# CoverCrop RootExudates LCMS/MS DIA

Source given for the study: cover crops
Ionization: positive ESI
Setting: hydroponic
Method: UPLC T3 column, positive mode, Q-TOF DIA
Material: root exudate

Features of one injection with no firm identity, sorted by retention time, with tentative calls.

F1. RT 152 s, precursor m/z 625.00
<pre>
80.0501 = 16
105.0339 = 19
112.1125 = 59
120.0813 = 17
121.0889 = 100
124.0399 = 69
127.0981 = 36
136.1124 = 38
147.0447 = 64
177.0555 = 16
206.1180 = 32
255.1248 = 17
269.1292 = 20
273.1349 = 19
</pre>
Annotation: Likely inorganic or metal-containing ion. A better scan would help confirm this. Confidence 0.78.

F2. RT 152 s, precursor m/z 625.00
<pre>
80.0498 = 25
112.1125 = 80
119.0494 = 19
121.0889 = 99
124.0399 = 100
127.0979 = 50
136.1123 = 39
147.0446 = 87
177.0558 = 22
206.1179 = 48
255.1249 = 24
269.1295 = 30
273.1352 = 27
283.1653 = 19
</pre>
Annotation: Likely inorganic or metal-containing ion. A better scan would help confirm this. Confidence 0.78.

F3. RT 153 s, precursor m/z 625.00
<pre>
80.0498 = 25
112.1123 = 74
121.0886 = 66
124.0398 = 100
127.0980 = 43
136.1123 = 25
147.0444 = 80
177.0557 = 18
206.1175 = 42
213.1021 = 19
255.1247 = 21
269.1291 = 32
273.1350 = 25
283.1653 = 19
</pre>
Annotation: Likely inorganic or metal-containing ion. A better scan would help confirm this. Confidence 0.78.

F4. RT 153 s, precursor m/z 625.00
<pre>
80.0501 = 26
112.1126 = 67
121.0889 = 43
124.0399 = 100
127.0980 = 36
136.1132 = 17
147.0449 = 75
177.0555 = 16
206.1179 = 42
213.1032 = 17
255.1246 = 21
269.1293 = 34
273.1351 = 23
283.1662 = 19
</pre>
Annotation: Likely inorganic or metal-containing ion. A better scan would help confirm this. Confidence 0.78.

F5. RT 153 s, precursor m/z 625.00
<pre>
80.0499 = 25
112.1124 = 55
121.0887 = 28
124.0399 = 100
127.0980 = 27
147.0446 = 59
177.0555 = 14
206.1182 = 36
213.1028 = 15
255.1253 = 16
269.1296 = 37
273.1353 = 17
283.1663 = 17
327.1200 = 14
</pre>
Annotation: Likely inorganic or metal-containing ion. A better scan would help confirm this. Confidence 0.78.

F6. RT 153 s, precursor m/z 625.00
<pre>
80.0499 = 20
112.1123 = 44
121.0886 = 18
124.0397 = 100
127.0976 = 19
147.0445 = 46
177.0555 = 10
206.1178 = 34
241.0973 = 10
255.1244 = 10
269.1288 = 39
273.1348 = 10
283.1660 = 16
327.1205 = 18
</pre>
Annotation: Likely inorganic or metal-containing ion. A better scan would help confirm this. Confidence 0.78.

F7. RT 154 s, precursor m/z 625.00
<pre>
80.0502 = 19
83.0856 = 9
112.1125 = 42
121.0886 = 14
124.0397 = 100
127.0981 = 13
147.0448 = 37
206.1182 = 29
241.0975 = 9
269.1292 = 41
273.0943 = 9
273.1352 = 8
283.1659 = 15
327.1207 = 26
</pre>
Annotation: Likely inorganic or metal-containing ion. A better scan would help confirm this. Confidence 0.78.

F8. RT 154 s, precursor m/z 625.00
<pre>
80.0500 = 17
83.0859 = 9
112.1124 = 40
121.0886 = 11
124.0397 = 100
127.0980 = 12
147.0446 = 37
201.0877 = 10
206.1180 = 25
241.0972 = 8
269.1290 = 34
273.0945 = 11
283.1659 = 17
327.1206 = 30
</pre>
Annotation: Likely inorganic or metal-containing ion. A better scan would help confirm this. Confidence 0.78.
